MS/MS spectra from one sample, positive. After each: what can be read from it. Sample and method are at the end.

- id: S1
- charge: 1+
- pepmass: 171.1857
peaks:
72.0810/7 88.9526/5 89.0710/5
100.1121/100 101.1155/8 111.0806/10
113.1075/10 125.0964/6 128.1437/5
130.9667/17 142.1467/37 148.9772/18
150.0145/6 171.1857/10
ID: C10H23N2+; most likely C10H22N2 as [M+H]+. No structure assigned. Elutes at 230 s.
Peak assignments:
  171.1857 = precursor
  128.1437 = C8H18N+ (C2H5N lost)
  113.1075 = C6H13N2+ (C4H10 lost)
  100.1121 = C6H14N+ (C4H9N lost)
  72.0810 = C4H10N+ (C6H13N lost)
Candidates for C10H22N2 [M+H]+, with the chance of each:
  N,N,N',N'-tetraethylethene-1,2-diamine, CCN(C=CN(CC)CC)CC 17%
  other 83%

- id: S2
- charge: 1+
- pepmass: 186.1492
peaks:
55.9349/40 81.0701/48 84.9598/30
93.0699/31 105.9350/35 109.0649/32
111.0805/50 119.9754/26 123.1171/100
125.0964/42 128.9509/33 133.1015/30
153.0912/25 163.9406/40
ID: Tentative composition C10H20NO2+. Elutes at 229 s.
Peak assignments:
  133.1015 = C10H13+ (2 H2O + NH3 lost)
  125.0964 = C8H13O+ (C2H7NO lost)
  123.1171 = C9H15+ (CH5NO2 lost)
  111.0805 = C7H11O+ (C3H9NO lost)
  109.0649 = C7H9O+ (C3H11NO lost)
  93.0699 = C7H9+ (C3H11NO2 lost)
  81.0701 = C6H9+ (C4H11NO2 lost)

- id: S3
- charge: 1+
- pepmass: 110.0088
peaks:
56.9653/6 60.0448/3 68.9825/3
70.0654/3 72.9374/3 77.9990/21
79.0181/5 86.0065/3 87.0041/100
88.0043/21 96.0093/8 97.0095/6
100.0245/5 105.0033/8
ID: Likely magnesium adduct ion: MgC3H4NO2+. Elutes at 235 s.

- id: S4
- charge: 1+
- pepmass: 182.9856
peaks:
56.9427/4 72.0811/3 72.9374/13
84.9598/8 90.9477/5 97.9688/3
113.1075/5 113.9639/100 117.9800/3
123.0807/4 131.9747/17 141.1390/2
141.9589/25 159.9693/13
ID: Likely inorganic or metal-containing ion. Elutes at 226 s.

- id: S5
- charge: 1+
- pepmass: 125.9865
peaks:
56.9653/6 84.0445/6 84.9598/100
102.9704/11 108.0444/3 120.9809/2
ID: Likely calcium adduct ion: CaC3H4NO2+. Elutes at 230 s.

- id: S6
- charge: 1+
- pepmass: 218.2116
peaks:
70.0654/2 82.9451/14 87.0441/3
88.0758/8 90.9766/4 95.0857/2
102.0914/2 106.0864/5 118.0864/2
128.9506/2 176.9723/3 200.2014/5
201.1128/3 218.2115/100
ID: The ion is C12H28NO2+. Class: Fatty Acyls. Elutes at 231 s.
Peak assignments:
  218.2115 = precursor
  200.2014 = C12H26NO+ (H2O lost)
  95.0857 = C7H11+ (C5H17NO2 lost)
  87.0441 = C4H7O2+ (C8H21N lost)

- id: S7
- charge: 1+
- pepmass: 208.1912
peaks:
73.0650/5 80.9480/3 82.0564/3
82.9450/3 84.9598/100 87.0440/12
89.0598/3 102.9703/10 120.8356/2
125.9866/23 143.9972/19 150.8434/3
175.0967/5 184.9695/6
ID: No annotation. Elutes at 226 s.

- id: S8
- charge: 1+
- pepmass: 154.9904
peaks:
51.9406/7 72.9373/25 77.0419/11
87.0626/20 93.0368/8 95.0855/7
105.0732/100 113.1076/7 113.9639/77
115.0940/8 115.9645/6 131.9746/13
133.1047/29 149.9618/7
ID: Likely iron adduct ion: FeC4H7N2O+. Elutes at 227 s.

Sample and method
Instrument: Q Exactive
Study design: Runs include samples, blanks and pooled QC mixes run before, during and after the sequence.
Title: Laboratory UC Berkeley Metabolomics
